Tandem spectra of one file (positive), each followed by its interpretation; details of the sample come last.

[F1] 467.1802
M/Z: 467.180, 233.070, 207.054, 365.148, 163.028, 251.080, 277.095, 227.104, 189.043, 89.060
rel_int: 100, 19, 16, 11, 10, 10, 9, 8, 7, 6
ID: Fragments with one fitting formula: 89.060 C4H9O2+. Often a marker: 89.060 (polyethylene glycol unit); isomers are possible. RT = 155 s

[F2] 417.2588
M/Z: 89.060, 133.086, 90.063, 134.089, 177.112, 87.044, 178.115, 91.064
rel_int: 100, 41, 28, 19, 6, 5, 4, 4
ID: Fragments with one fitting formula: 89.060 C4H9O2+, 87.044 C4H7O2+. Often a marker: 89.060 (polyethylene glycol unit); isomers are possible. Ranked ion formulas (unconfirmed): C20H37N2O7+ 0.22. RT = 157 s

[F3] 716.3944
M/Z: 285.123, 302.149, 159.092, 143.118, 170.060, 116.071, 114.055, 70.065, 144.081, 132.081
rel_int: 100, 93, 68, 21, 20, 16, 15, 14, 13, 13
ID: Fragments with one fitting formula: 159.092 C10H11N2+, 144.081 C10H10N+, 132.081 C9H10N+, 116.071 C5H10NO2+, 114.055 C5H8NO2+, 70.065 C4H8N+. Often a marker: 159.092 (tryptophan immonium); isomers are possible. RT = 157 s

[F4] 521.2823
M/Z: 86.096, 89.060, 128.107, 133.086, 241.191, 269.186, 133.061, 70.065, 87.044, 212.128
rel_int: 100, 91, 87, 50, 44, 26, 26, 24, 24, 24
annotation: C5H12N+, C4H9O2+, C7H14NO+, -, C13H25N2O2+, C14H25N2O3+, C4H9N2O3+, C4H8N+, C4H7O2+, C11H18NO3+
ID: Likely formula C22H40N4O10 ([M+H]+, ion C22H41N4O10+). Confidence 0.86. RT = 158 s

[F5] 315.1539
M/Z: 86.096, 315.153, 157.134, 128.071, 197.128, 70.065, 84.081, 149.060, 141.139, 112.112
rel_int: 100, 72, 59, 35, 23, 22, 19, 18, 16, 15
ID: Ranked ion formulas (unconfirmed): C14H23N2O6+ 0.85. If right, neutral C14H22N2O6, [M+H]+. Under C14H23N2O6+: assigned ions: 197.128 C10H17N2O2+, 157.134 C8H17N2O+, 149.060 C9H9O2+, 141.139 C8H17N2+, 128.071 C6H10NO2+, 112.112 C7H14N+, 86.096 C5H12N+, 84.081 C5H10N+, 70.065 C4H8N+. RT = 160 s

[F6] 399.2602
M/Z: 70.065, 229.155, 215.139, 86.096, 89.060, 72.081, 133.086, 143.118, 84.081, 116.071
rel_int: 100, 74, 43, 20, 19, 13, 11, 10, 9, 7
annotation: C4H8N+, C11H21N2O3+ (C8H14N2O2 lost), C10H19N2O3+ (C9H16N2O2 lost), C5H12N+, -, C4H10N+, -, C7H15N2O+, C5H10N+, C5H10NO2+
ID: [M+H]+ of C19H34N4O5; a weak lead is CCC(C)C(NC(=O)C1CCCN1C(=O)C(NC(=O)C(C)N)C(C)C)C(=O)O or something close to it. Confidence 0.52. RT = 160 s.
Ranked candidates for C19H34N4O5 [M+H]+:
  CCC(C)C(NC(=O)C1CCCN1C(=O)C(NC(=O)C(C)N)C(C)C)C(=O)O, p=0.12
  CCC(C)C(NC(=O)C1CCCN1C(=O)C(C)NC(=O)C(N)C(C)C)C(=O)O (in silico), p=0.04
  other, p=0.84

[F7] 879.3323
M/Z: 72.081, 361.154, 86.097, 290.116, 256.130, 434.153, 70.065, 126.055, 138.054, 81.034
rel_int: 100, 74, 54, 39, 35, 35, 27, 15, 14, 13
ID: Fragments with one fitting formula: 126.055 C6H8NO2+, 86.097 C5H12N+, 81.034 C5H5O+, 72.081 C4H10N+, 70.065 C4H8N+. Often a marker: 86.097 (leucine or isoleucine immonium), 70.065 (proline immonium); isomers are possible. RT = 160 s

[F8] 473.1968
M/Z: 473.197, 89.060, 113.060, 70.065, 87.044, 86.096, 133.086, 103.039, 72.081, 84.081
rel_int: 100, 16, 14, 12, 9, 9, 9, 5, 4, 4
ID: Ranked ion formulas (unconfirmed): C17H33N2O13+ 0.59. Under C17H33N2O13+: assigned ions: 113.060 C6H9O2+, 103.039 C4H7O3+, 89.060 C4H9O2+, 87.044 C4H7O2+, 86.096 C5H12N+, 84.081 C5H10N+, 72.081 C4H10N+, 70.065 C4H8N+. RT = 160 s

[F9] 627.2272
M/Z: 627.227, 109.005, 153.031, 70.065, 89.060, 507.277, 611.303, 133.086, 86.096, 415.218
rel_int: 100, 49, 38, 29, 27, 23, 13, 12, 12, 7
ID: Fragments with one fitting formula: 89.060 C4H9O2+, 86.096 C5H12N+, 70.065 C4H8N+. Often a marker: 89.060 (polyethylene glycol unit), 86.096 (leucine or isoleucine immonium), 70.065 (proline immonium); isomers are possible. RT = 160 s

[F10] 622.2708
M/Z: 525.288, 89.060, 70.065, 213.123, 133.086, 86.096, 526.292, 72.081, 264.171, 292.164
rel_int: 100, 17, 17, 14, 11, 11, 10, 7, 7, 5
annotation: C22H46NaO12+ (H3NO3S lost), C4H9O2+, C4H8N+, -, -, C5H12N+, -, C4H10N+, -, -
ID: Best ion formula, uncertain: C22H49NNaO15S+. Another ion of the same compound would help confirm this. Confidence 0.74. RT = 161 s

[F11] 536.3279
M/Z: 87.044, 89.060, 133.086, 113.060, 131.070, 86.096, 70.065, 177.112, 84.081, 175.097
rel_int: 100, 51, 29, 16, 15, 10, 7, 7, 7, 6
annotation: C4H7O2+, C4H9O2+, -, C6H9O2+, C6H11O3+, -, -, C8H17O4+, -, C8H15O4+
ID: Likely formula C22H46O13 ([M+NH4]+, ion C22H50NO13+). Confidence 0.82. RT = 162 s

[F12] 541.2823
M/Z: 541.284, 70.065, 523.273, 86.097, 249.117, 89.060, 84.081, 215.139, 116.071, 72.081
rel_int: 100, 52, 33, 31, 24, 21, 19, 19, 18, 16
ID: Losses from the precursor: H2O to 523.273. Fragments with one fitting formula: 116.071 C5H10NO2+, 89.060 C4H9O2+, 86.097 C5H12N+, 84.081 C5H10N+, 72.081 C4H10N+, 70.065 C4H8N+. Often a marker: 89.060 (polyethylene glycol unit), 86.097 (leucine or isoleucine immonium), 84.081 (lysine or pipecolate immonium); isomers are possible. RT = 163 s

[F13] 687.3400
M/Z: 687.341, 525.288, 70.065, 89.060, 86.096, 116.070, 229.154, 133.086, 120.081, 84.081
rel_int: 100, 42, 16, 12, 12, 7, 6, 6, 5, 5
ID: Losses from the precursor: C6H10O5 to 525.288. Fragments with one fitting formula: 120.081 C8H10N+, 116.070 C5H10NO2+, 89.060 C4H9O2+, 86.096 C5H12N+, 84.081 C5H10N+, 70.065 C4H8N+. Often a marker: 89.060 (polyethylene glycol unit), 86.096 (leucine or isoleucine immonium), 70.065 (proline immonium); isomers are possible. RT = 163 s

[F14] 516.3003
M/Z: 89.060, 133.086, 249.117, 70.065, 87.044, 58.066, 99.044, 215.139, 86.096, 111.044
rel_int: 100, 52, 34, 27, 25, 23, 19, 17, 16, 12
annotation: C4H9O2+, -, -, -, C4H7O2+, -, C5H7O2+, -, -, C6H7O2+
ID: Best ion formula, uncertain: C22H46NO12+. Confidence 0.69. RT = 163 s

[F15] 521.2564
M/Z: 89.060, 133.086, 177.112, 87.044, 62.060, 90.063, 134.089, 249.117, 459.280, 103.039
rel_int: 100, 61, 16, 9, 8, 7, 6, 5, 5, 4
annotation: C4H9O2+, -, C8H17O4+, C4H7O2+, -, -, -, -, -, C4H7O3+
ID: Likely formula C22H42O12 ([M+Na]+, ion C22H42NaO12+). Another ion of the same compound would help confirm this. Confidence 0.90. RT = 163 s

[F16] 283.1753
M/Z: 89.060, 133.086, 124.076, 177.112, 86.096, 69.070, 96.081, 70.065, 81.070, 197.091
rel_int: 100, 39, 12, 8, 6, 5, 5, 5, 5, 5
annotation: C4H9O2+ from *CCOCCO, -, -, C8H17O4+ from *CCOCCOCCOCCO, -, C5H9+, -, -, C6H9+, -
ID: Likely Hexaethylene glycol, OCCOCCOCCOCCOCCOCCO (C12H26O7, [M+H]+). Class: Organooxygen compounds. Confidence 0.88. RT = 164 s.
Ranked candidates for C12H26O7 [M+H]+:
  Hexaethylene glycol, OCCOCCOCCOCCOCCOCCO, p=0.88
  other, p=0.12

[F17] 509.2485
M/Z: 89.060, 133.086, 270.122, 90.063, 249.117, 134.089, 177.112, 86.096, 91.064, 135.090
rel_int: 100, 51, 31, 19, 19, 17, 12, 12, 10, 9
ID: Fragments with one fitting formula: 89.060 C4H9O2+, 86.096 C5H12N+. Often a marker: 89.060 (polyethylene glycol unit); isomers are possible. RT = 164 s

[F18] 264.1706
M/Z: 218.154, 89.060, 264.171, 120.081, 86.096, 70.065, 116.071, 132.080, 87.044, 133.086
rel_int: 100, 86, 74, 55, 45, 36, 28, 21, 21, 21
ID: Fragments with one fitting formula: 132.080 C9H10N+, 120.081 C8H10N+, 116.071 C5H10NO2+, 89.060 C4H9O2+, 87.044 C4H7O2+, 86.096 C5H12N+, 70.065 C4H8N+. Often a marker: 120.081 (phenylalanine immonium), 89.060 (polyethylene glycol unit), 86.096 (leucine or isoleucine immonium); isomers are possible. RT = 164 s

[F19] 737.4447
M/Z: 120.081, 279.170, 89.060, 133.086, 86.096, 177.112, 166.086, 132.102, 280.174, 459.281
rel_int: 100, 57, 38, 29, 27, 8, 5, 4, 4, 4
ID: Fragments with one fitting formula: 120.081 C8H10N+, 89.060 C4H9O2+, 86.096 C5H12N+. Often a marker: 120.081 (phenylalanine immonium), 89.060 (polyethylene glycol unit), 86.096 (leucine or isoleucine immonium); isomers are possible. RT = 165 s

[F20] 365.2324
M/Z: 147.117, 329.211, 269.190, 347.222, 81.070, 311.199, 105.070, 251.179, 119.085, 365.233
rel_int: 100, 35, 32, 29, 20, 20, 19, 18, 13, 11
annotation: C11H15+, C21H29O3+ (2 H2O lost), C19H25O+ (C2H8O4 lost), C21H31O4+ (H2O lost), C6H9+, C21H27O2+ (3 H2O lost), C8H9+, C19H23+ (C2H10O5 lost), C9H11+, C21H33O5+ (precursor)
ID: Likely formula C21H32O5 ([M+H]+, ion C21H33O5+). Confidence 0.82. RT = 166 s.
Ranked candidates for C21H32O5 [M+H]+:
  CC12CCC(O)CC1=CC=C1C2C(O)CC2(C)C1CCC2(O)C(O)CO, p=0.20
  CC12C(=CC(=O)CC1O)CCC1C2CCC2(C)C1CCC2(O)C(O)CO, p=0.03
  other, p=0.77

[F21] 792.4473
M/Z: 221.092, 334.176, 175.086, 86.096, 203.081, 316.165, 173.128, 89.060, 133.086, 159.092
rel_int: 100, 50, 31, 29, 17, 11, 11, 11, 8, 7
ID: Fragments with one fitting formula: 159.092 C10H11N2+, 89.060 C4H9O2+, 86.096 C5H12N+. Often a marker: 86.096 (leucine or isoleucine immonium); isomers are possible. RT = 166 s

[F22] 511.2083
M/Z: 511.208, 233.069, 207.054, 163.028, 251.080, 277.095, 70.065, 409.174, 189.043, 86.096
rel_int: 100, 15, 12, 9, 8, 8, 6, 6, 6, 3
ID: Fragments with one fitting formula: 86.096 C5H12N+, 70.065 C4H8N+. Often a marker: 86.096 (leucine or isoleucine immonium), 70.065 (proline immonium); isomers are possible. RT = 167 s

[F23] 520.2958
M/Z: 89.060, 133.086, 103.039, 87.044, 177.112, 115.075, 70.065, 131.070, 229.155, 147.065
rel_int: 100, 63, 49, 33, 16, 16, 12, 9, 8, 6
annotation: C4H9O2+, -, C4H7O3+, C4H7O2+, C8H17O4+, C6H11O2+, -, C6H11O3+, -, C6H11O4+
ID: Likely formula C21H42O13 ([M+NH4]+, ion C21H46NO13+). A better scan would help confirm this. Confidence 0.90. RT = 167 s

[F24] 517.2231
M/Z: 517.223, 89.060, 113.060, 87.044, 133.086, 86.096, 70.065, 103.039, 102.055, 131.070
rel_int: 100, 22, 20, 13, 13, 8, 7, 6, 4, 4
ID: Ranked ion formulas (unconfirmed): C19H37N2O14+ 0.62. If right, neutral C19H36N2O14, [M+H]+. Under C19H37N2O14+: fragment formulas: 131.070 C6H11O3+, 113.060 C6H9O2+, 103.039 C4H7O3+, 102.055 C4H8NO2+, 89.060 C4H9O2+, 87.044 C4H7O2+, 86.096 C5H12N+, 70.065 C4H8N+. RT = 168 s

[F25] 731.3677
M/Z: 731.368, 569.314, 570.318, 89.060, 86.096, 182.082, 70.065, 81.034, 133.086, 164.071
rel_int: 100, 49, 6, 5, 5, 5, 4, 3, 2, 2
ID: Losses from the precursor: C6H10O5 to 569.314. Fragments with one fitting formula: 89.060 C4H9O2+, 86.096 C5H12N+, 81.034 C5H5O+, 70.065 C4H8N+. RT = 168 s

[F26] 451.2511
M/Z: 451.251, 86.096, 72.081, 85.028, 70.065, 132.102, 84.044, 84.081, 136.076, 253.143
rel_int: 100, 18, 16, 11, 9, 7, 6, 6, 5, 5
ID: Fragments with one fitting formula: 136.076 C8H10NO+, 132.102 C6H14NO2+, 86.096 C5H12N+, 85.028 C4H5O2+, 84.081 C5H10N+, 84.044 C4H6NO+, 72.081 C4H10N+, 70.065 C4H8N+. Often a marker: 136.076 (tyrosine immonium), 86.096 (leucine or isoleucine immonium), 84.081 (lysine or pipecolate immonium); isomers are possible. RT = 169 s

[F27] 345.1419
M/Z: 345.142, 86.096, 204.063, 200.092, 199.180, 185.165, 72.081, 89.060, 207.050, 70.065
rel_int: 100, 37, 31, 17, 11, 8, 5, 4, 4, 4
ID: Fragments with one fitting formula: 89.060 C4H9O2+, 86.096 C5H12N+, 72.081 C4H10N+, 70.065 C4H8N+. Often a marker: 86.096 (leucine or isoleucine immonium); isomers are possible. RT = 170 s

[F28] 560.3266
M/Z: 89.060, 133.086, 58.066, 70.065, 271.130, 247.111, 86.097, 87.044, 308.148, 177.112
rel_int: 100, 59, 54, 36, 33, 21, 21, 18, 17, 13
annotation: C4H9O2+, -, -, -, -, C18H15O+, -, C4H7O2+, C16H22NO5+, C8H17O4+
ID: Best ion formula, uncertain: C24H50NO13+. Confidence 0.88. RT = 170 s

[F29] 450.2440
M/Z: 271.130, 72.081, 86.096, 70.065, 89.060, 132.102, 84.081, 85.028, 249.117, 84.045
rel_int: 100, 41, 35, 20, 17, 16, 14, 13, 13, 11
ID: Fragments with one fitting formula: 89.060 C4H9O2+, 86.096 C5H12N+, 85.028 C4H5O2+, 84.081 C5H10N+, 84.045 C4H6NO+, 72.081 C4H10N+, 70.065 C4H8N+. Often a marker: 89.060 (polyethylene glycol unit), 86.096 (leucine or isoleucine immonium), 70.065 (proline immonium); isomers are possible. Ranked ion formulas (unconfirmed): C19H36N3O9+ 0.14. RT = 171 s

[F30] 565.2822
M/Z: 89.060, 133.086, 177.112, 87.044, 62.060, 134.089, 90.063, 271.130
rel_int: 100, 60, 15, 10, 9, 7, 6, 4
annotation: C4H9O2+, -, C8H17O4+, C4H7O2+, -, -, -, -
ID: Likely formula C24H46O13 ([M+Na]+, ion C24H46NaO13+). Another ion of the same compound would help confirm this. Confidence 0.82. RT = 171 s

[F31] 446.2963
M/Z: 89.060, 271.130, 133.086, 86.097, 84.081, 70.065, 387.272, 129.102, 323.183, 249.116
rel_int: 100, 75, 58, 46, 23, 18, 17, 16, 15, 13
annotation: C4H9O2+, C12H19N2O5+ (C8H21N3O lost), -, C5H12N+, C5H10N+, C4H8N+, -, C6H13N2O+, -, -
ID: Likely formula C20H36N4O6 ([M+NH4]+, ion C20H40N5O6+). Confidence 0.76. RT = 171 s

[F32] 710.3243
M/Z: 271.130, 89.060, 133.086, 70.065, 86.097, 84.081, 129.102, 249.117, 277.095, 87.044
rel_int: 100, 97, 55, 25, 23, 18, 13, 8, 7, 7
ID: Fragments with one fitting formula: 89.060 C4H9O2+, 87.044 C4H7O2+, 86.097 C5H12N+, 84.081 C5H10N+, 70.065 C4H8N+. Often a marker: 89.060 (polyethylene glycol unit), 86.097 (leucine or isoleucine immonium), 84.081 (lysine or pipecolate immonium); isomers are possible. RT = 171 s

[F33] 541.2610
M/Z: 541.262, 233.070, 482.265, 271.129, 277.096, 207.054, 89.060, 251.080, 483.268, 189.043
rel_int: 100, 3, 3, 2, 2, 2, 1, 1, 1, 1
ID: Fragments with one fitting formula: 89.060 C4H9O2+. Often a marker: 89.060 (polyethylene glycol unit); isomers are possible. RT = 172 s

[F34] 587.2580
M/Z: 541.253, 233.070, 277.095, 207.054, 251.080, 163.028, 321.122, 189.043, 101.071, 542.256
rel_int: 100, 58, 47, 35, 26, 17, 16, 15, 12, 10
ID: Losses from the precursor: CH2O2 to 541.253. Fragments with one fitting formula: 101.071 C4H9N2O+. RT = 172 s

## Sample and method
Sample origin: Homo sapiens
Acquired on: Q Exactive
Study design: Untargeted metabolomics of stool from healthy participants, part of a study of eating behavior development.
Method: C18 RP-UHPLC, Q Exactive, positive mode
Extract: ethanol-water (9:1)
Material: stool
Clinical group: healthy
Dataset: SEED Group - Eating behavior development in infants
